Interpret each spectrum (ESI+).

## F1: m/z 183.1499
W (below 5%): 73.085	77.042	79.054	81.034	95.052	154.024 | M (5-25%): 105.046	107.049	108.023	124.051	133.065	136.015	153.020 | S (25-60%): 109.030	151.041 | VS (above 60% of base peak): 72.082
Unassigned. RT 4.1 min.

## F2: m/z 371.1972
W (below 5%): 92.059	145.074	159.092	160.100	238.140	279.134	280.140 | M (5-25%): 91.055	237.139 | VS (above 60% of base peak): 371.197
Tentative composition C21H27N2O4+. Estimated probability 0.58. RT 4.1 min.
Assigned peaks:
m/z 91.055 C7H7+
m/z 159.092 C10H11N2+
m/z 237.139 C16H17N2+
m/z 279.134 C14H19N2O4+ loss of C7H8
m/z 371.197 C21H27N2O4+ precursor

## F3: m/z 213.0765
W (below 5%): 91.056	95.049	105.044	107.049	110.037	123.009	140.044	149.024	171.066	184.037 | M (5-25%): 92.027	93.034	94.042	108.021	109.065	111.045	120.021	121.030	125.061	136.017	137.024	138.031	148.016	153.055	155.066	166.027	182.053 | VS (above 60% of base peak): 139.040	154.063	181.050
[M+H]+ of C10H12O5; a weak lead is Methyl syringate, COC(=O)c1cc(OC)c(O)c(OC)c1 or something close to it. Class: Benzene and substituted derivatives. Estimated probability 0.51. RT 4.1 min.
Assigned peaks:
m/z 93.034 C6H5O+
m/z 95.049 C6H7O+
m/z 109.065 C7H9O+
m/z 111.045 C6H7O2+
m/z 120.021 C7H4O2+•
m/z 125.061 C7H9O2+ loss of C3H4O3
m/z 137.024 C7H5O3+ loss of C3H8O2
m/z 138.031 C7H6O3+•
m/z 139.040 C7H7O3+ loss of C3H6O2
m/z 153.055 C8H9O3+ loss of C2H4O2
m/z 154.063 C8H10O3+•
m/z 166.027 C8H6O4+•
m/z 181.050 C9H9O4+ loss of CH4O
Ranked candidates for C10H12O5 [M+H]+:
Methyl syringate, COC(=O)c1cc(OC)c(O)c(OC)c1 42%
COC(=O)c1cc(O)c(OC)c(OC)c1 19%
something else 39%

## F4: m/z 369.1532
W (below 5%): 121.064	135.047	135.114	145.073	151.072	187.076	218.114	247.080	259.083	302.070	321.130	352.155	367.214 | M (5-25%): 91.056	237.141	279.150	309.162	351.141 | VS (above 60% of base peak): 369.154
Tentative composition C16H26NaO8+. Another ion of the same compound would help confirm this. RT 4.2 min.

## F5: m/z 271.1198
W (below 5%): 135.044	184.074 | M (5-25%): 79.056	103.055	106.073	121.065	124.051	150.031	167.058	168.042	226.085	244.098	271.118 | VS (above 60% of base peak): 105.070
Tentative composition C14H15N4O2+. Estimated probability 0.66. RT 4.2 min.
Assigned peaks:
m/z 103.055 C8H7+
m/z 105.070 C8H9+
m/z 121.065 C8H9O+
m/z 124.051 C5H6N3O+
m/z 150.031 C6H4N3O2+
m/z 167.058 C6H7N4O2+
m/z 271.118 C14H15N4O2+ precursor

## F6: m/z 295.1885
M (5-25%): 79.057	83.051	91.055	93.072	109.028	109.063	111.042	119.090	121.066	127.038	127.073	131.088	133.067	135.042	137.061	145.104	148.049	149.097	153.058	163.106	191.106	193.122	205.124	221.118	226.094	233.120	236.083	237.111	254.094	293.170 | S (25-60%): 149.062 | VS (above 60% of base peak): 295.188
Small ions: 91.055 C7H7+. RT 4.2 min.

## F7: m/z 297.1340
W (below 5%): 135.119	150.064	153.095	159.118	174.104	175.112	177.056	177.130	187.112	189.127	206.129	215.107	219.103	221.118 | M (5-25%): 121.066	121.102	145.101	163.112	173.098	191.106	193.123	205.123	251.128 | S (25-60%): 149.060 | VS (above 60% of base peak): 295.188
Likely formula C15H20O6 ([M+H]+, ion C15H21O6+). RT 4.3 min.

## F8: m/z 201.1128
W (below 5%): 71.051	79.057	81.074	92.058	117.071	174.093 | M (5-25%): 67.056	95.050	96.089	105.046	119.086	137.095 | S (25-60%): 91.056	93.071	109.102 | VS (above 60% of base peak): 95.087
Tentative composition C10H17O4+. The call may need more than this one scan. Estimated probability 0.84. RT 4.3 min.
Assigned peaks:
m/z 91.056 C7H7+
m/z 93.071 C7H9+
m/z 95.050 C6H7O+
m/z 95.087 C7H11+
m/z 109.102 C8H13+ loss of C2H4O4
m/z 117.071 C9H9+ loss of CH8O4
m/z 119.086 C9H11+ loss of CH6O4

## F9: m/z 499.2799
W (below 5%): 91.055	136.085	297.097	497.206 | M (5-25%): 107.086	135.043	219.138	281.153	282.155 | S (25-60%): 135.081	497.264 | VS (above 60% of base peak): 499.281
Small ions: 135.081 C9H11O+, 107.086 C8H11+. RT 4.4 min.

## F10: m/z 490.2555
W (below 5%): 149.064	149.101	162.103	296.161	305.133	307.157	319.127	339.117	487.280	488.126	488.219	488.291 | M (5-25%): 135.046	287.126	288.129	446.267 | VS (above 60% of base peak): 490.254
Mass differences fit CO2 to 446.267. Small ions: 162.103 C9H12N3+. RT 4.4 min.

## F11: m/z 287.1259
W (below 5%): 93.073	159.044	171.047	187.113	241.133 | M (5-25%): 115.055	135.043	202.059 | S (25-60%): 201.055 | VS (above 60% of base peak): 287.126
Tentative composition C15H20NaO4+. RT 4.4 min.

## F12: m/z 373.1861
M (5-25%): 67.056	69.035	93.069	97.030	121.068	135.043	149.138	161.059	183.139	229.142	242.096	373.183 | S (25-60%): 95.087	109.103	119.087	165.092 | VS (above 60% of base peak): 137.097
Small ions: 137.097 C9H13O+, 119.087 C9H11+. RT 4.8 min.

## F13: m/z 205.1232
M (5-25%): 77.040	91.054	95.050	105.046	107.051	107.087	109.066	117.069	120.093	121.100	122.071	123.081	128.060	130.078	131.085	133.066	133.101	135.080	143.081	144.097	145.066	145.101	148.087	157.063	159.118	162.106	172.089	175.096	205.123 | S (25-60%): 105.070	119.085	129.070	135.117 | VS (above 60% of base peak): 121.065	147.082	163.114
Tentative composition C13H17O2+. The call may need more than this one scan. Estimated probability 0.76. RT 4.9 min.
Assigned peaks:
m/z 91.054 C7H7+
m/z 95.050 C6H7O+
m/z 105.070 C8H9+
m/z 107.087 C8H11+ loss of C5H6O2
m/z 109.066 C7H9O+ loss of C6H8O
m/z 119.085 C9H11+ loss of C4H6O2
m/z 120.093 C9H12+•
m/z 121.065 C8H9O+ loss of C5H8O
m/z 123.081 C8H11O+ loss of C5H6O
m/z 129.070 C10H9+ loss of C3H8O2
m/z 130.078 C10H10+•
m/z 133.066 C9H9O+ loss of C4H8O
m/z 133.101 C10H13+ loss of C3H4O2
m/z 135.117 C10H15+ loss of C3H2O2
m/z 145.101 C11H13+ loss of C2H4O2
m/z 147.082 C10H11O+ loss of C3H6O
m/z 159.118 C12H15+ loss of CH2O2
m/z 172.089 C12H12O+•
m/z 205.123 C13H17O2+ precursor

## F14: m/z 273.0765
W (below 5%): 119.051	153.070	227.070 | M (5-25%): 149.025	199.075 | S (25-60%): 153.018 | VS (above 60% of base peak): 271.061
Likely formula C15H12O5 ([M+H]+, ion C15H13O5+). RT 4.9 min.

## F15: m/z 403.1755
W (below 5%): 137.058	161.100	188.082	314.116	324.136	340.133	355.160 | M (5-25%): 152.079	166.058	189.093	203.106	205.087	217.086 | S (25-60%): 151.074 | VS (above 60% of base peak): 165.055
Tentative composition C22H27O7+. Another ion of the same compound would help confirm this. Estimated probability 0.84. RT 5.0 min.
Assigned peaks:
m/z 165.055 C9H9O3+
m/z 189.093 C12H13O2+
m/z 205.087 C12H13O3+
m/z 217.086 C13H13O3+

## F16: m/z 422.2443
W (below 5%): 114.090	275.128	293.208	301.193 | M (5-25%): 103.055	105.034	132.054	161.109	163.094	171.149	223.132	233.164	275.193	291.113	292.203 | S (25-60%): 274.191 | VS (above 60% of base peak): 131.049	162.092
Likely formula C25H31N3O3 ([M+H]+, ion C25H32N3O3+). Estimated probability 0.74. RT 5.2 min.
Assigned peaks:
m/z 103.055 C8H7+
m/z 105.034 C7H5O+
m/z 131.049 C9H7O+
m/z 162.092 C10H12NO+
m/z 291.113 C18H15N2O2+
m/z 292.203 C16H26N3O2+
Ranked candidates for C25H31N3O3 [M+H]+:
O=CNCCCCCN(CCCNC(=O)c1ccccc1)C(=O)C=Cc1ccccc1 (in silico) 15%
something else 85%

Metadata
Source given for the study: food metagenome
Acquired on: maXis
Preparation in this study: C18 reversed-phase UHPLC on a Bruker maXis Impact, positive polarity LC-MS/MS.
This injection: material: corsican honey; setting: food; method: maXis Impact C18 RP-UHPLC positive mode
Study: GFOP CMI workshop test data
Tags: CMI workshop
Accession: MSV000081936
